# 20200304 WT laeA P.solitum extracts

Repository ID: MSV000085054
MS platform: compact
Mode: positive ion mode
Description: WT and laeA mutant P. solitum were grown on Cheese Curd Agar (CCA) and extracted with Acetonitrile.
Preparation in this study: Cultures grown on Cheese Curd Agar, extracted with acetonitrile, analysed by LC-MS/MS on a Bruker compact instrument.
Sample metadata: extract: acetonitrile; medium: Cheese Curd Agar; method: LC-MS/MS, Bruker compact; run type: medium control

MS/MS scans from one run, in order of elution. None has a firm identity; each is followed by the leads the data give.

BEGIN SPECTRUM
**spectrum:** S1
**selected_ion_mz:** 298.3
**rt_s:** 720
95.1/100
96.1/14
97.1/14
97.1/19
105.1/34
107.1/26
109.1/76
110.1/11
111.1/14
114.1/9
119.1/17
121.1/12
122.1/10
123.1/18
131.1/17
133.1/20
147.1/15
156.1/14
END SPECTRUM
Ion formula probably C18H36NO2+. Confidence 0.86.

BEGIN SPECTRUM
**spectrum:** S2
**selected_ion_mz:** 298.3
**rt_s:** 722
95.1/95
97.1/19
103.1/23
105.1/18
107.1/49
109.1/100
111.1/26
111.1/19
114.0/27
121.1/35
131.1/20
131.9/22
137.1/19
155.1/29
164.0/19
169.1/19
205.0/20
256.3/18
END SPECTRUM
Ion formula probably C18H36NO2+.

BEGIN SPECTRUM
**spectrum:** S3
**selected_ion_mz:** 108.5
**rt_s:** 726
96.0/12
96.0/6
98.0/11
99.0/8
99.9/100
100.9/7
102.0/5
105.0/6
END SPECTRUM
Likely inorganic or metal-containing ion. Confidence 0.80.

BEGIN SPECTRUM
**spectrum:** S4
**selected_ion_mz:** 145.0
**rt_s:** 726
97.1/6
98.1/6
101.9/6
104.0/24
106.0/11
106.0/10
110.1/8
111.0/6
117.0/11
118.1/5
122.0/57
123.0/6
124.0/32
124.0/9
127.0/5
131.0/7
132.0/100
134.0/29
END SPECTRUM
Likely inorganic or metal-containing ion. This scan alone may not settle the call. Confidence 0.65.

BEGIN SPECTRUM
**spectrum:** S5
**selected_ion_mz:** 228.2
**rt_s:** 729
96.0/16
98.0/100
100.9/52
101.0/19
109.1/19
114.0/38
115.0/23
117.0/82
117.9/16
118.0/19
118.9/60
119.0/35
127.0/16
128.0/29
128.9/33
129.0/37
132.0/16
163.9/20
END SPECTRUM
Ion formula probably C14H30NO+. This scan alone may not settle the call.

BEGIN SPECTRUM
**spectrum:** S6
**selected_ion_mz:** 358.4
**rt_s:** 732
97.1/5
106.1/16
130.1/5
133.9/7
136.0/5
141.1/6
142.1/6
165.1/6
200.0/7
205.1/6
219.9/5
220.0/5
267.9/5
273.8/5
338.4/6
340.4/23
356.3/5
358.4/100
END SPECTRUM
Ion formula probably C22H48NO2+. This scan alone may not settle the call.

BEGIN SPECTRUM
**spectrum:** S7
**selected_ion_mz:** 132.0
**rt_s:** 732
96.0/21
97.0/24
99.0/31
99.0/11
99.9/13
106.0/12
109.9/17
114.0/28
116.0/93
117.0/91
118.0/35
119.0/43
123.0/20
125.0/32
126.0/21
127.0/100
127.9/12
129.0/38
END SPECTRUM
Likely inorganic or metal-containing ion. Confidence 0.80.

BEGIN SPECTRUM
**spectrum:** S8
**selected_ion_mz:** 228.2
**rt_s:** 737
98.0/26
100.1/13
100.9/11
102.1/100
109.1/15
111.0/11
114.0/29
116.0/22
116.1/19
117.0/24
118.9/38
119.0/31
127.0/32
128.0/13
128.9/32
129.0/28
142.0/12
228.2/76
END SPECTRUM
Ion formula probably C14H30NO+. This scan alone may not settle the call.

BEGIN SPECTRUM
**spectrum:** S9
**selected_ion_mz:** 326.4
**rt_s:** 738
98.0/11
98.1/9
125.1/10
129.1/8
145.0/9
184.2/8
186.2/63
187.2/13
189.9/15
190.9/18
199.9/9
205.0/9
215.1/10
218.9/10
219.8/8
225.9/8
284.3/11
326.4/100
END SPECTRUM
Ion formula probably C22H48N+. This scan alone may not settle the call.

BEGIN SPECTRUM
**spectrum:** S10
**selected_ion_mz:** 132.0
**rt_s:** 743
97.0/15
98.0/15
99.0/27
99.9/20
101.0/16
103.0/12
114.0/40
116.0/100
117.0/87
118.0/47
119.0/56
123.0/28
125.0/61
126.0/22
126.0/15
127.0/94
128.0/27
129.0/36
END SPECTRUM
Likely inorganic or metal-containing ion. Confidence 0.80.

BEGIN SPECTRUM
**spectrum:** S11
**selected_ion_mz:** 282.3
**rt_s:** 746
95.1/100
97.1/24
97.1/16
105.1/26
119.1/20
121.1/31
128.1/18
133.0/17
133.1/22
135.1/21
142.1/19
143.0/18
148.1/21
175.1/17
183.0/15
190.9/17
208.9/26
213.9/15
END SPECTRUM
Ion formula probably C18H36NO+.

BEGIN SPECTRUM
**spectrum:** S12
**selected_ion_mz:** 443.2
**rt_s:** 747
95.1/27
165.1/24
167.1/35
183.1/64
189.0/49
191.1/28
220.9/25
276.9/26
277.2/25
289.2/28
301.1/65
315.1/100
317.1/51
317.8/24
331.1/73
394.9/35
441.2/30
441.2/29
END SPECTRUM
Ion formula probably C25H34F2NaO3+. This scan alone may not settle the call.

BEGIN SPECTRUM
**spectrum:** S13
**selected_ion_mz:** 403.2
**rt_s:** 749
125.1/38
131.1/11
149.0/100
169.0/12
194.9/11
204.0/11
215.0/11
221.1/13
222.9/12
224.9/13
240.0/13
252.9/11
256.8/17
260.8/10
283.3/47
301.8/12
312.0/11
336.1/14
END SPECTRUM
Ion formula probably C24H35O5+. This scan alone may not settle the call.

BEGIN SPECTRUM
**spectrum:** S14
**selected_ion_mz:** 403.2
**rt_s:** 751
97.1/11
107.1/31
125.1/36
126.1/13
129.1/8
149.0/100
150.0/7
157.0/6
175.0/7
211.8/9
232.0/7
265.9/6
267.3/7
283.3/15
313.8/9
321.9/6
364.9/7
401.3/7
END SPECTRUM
Ion formula probably C24H35O5+. This scan alone may not settle the call.

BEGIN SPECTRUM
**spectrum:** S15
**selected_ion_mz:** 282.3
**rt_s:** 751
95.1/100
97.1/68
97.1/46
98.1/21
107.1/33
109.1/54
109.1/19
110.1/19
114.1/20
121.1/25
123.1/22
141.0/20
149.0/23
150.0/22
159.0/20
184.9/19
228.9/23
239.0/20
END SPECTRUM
Ion formula probably C18H36NO+.

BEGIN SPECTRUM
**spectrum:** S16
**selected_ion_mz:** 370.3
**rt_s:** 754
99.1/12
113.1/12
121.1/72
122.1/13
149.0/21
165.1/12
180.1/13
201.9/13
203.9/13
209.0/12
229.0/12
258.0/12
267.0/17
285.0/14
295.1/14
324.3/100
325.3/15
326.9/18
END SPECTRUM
Ion formula probably C21H40NO4+. This scan alone may not settle the call.

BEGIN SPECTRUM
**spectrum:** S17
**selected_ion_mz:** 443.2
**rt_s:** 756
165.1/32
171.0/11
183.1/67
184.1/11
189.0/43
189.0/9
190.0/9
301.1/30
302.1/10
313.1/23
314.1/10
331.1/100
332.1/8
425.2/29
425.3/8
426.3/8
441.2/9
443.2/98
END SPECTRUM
[M+Na]+ of C25H34F2O3, probably CC(C=CC=C(C)c1cc(C(C)(C)C)cc(C(C)(C)C)c1OCC(F)F)=CC(=O)O. Confidence 0.83.
Structure candidates for C25H34F2O3 [M+Na]+, most likely first: CC(C=CC=C(C)c1cc(C(C)(C)C)cc(C(C)(C)C)c1OCC(F)F)=CC(=O)O, p=83% | none of these, p=17%

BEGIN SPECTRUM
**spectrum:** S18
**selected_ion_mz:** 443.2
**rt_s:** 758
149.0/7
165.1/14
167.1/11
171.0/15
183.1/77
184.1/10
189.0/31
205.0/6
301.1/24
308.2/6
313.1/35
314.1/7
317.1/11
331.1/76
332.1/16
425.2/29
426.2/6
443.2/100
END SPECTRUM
[M+Na]+ of C25H34F2O3, probably CC(C=CC=C(C)c1cc(C(C)(C)C)cc(C(C)(C)C)c1OCC(F)F)=CC(=O)O. This scan alone may not settle the call. Confidence 0.74.
Structure candidates for C25H34F2O3 [M+Na]+, most likely first: CC(C=CC=C(C)c1cc(C(C)(C)C)cc(C(C)(C)C)c1OCC(F)F)=CC(=O)O, p=74% | none of these, p=26%

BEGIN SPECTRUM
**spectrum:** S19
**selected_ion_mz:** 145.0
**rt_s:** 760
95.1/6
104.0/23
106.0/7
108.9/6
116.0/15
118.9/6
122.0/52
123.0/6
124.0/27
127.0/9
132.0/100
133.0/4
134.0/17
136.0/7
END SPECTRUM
Likely inorganic or metal-containing ion. Confidence 0.80.

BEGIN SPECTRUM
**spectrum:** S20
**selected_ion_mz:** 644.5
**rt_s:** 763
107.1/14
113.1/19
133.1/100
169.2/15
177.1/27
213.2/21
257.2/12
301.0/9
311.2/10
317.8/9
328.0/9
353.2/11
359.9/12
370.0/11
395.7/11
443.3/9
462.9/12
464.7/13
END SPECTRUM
[M+NH4]+ of C32H66O11; a weak lead is CCCCCCCCCCCCOCCOCCOCCOCCOCCOCCOCCOCCOCCOCCO or something close to it. This scan alone may not settle the call. Confidence 0.57.
Structure candidates for C32H66O11 [M+NH4]+, most likely first: CCCCCCCCCCCCOCCOCCOCCOCCOCCOCCOCCOCCOCCOCCO, p=57% | none of these, p=43%

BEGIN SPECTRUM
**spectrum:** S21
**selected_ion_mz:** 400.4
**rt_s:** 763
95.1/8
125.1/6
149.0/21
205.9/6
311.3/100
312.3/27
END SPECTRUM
Ion formula probably C24H50NO3+. This scan alone may not settle the call. Confidence 0.71.

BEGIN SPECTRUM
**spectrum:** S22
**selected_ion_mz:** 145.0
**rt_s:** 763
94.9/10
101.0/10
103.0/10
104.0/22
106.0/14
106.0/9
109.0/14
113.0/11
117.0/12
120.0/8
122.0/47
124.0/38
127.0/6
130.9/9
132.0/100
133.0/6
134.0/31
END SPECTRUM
Likely inorganic or metal-containing ion. Confidence 0.80.

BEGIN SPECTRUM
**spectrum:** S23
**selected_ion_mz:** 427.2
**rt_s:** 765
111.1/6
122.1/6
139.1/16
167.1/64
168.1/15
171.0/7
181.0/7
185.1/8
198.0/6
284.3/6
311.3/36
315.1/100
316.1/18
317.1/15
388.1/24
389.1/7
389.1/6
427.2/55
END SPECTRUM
Ion formula probably C23H32NaO6+. Confidence 0.61.

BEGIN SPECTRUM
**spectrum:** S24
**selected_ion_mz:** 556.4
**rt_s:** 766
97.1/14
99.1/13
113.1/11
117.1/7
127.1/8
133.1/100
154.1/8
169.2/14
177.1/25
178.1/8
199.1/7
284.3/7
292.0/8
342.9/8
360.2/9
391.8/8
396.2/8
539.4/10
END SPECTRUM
Ion formula probably C28H62NO9+. Confidence 0.69.
Structure candidates for C28H58O9 [M+NH4]+, most likely first: Octaethylene glycol monododecyl ether, CCCCCCCCCCCCOCCOCCOCCOCCOCCOCCOCCOCCO, p=47% | none of these, p=53%

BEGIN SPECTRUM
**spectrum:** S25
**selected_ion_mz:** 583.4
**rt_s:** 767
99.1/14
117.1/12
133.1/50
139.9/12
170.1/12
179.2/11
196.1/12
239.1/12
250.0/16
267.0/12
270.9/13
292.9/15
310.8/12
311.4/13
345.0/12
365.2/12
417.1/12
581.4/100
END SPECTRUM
Ion formula probably C30H63O10+. This scan alone may not settle the call.
